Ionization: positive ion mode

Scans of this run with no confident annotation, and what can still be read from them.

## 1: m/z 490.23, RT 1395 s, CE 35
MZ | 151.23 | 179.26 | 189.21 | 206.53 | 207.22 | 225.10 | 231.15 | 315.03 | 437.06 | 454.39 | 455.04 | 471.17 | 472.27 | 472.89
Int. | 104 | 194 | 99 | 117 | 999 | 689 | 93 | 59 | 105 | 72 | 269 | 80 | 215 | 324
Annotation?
Tentative composition C22H36NO11+. This spectrum alone may not be enough to confirm it.

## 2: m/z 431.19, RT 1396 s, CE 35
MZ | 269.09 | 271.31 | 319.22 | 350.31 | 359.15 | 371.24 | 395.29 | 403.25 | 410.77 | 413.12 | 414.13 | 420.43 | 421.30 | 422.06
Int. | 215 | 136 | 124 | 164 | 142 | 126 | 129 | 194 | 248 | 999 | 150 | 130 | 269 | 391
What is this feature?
Tentative composition C20H31O10+. This spectrum alone may not be enough to confirm it.

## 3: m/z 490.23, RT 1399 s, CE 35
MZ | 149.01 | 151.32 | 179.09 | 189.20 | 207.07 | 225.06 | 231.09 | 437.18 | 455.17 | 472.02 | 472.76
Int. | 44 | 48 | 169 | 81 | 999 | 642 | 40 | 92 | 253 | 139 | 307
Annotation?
Tentative composition C22H36NO11+. This spectrum alone may not be enough to confirm it.

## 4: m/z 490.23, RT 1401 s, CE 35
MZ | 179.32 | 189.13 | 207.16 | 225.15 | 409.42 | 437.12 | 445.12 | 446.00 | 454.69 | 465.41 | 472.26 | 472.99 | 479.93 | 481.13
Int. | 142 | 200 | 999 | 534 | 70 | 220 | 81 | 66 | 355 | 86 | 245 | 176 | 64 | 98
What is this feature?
Tentative composition C22H36NO11+. This spectrum alone may not be enough to confirm it.

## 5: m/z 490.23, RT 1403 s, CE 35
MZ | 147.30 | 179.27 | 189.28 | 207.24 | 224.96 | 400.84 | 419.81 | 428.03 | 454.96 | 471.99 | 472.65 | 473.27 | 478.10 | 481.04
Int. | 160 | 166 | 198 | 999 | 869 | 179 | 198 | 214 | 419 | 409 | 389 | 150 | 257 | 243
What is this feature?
Tentative composition C22H36NO11+. This spectrum alone may not be enough to confirm it.

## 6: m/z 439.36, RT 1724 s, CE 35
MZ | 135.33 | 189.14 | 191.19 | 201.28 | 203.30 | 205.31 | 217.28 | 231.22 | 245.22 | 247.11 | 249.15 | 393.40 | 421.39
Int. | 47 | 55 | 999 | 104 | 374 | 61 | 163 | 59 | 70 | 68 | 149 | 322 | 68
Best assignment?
Tentative composition C30H47O2+. This spectrum alone may not be enough to confirm it.

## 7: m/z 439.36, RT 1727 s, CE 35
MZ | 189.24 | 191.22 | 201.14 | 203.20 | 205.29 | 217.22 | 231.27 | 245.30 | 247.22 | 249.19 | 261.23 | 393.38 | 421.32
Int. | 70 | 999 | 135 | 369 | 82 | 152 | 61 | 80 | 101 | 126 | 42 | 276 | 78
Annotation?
Tentative composition C30H47O2+. This spectrum alone may not be enough to confirm it.

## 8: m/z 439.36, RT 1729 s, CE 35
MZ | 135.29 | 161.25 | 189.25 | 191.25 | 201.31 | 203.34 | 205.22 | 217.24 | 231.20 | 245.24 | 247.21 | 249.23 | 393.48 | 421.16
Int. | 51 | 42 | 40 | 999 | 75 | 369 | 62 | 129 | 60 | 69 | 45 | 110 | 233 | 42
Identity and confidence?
Tentative composition C30H47O2+. This spectrum alone may not be enough to confirm it.

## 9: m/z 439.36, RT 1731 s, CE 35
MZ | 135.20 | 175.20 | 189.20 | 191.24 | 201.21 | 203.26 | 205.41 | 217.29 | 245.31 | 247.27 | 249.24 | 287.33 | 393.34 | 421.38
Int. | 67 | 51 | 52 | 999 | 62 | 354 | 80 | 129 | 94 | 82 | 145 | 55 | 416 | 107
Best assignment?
Tentative composition C30H47O2+. This spectrum alone may not be enough to confirm it.

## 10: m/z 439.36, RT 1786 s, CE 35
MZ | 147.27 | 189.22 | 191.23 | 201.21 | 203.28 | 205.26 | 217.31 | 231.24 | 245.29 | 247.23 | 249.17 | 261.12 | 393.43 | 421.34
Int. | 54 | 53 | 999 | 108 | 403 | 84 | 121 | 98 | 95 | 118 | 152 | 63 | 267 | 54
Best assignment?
Tentative composition C30H47O2+. This spectrum alone may not be enough to confirm it.

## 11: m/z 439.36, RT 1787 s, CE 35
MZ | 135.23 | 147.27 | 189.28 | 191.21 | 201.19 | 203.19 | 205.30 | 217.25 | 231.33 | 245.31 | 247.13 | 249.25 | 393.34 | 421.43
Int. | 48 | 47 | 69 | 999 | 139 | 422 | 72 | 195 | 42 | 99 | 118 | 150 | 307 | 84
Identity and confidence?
Tentative composition C30H47O2+. This spectrum alone may not be enough to confirm it.

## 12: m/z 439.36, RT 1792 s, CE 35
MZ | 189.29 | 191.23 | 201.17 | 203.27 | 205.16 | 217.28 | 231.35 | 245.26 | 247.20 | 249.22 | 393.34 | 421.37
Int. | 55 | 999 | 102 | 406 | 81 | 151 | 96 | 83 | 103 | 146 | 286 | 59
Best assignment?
Tentative composition C30H47O2+. This spectrum alone may not be enough to confirm it.

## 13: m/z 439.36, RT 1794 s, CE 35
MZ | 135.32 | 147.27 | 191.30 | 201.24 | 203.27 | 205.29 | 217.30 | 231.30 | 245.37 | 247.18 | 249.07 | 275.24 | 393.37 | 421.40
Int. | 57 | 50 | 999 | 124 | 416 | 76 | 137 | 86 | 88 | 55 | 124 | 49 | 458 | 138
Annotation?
Tentative composition C30H47O2+. This spectrum alone may not be enough to confirm it.

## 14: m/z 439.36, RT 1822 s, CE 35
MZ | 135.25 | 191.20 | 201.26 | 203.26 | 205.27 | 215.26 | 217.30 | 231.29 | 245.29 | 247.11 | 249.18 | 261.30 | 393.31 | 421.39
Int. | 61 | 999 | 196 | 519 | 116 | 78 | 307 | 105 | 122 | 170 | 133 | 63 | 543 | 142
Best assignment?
Tentative composition C30H47O2+. This spectrum alone may not be enough to confirm it.

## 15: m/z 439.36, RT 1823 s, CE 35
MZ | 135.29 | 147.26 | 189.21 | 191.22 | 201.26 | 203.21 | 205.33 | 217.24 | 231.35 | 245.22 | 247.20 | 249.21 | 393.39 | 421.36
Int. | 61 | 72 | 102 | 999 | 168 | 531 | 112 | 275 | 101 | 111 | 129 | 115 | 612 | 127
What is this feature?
Tentative composition C30H47O2+. This spectrum alone may not be enough to confirm it.
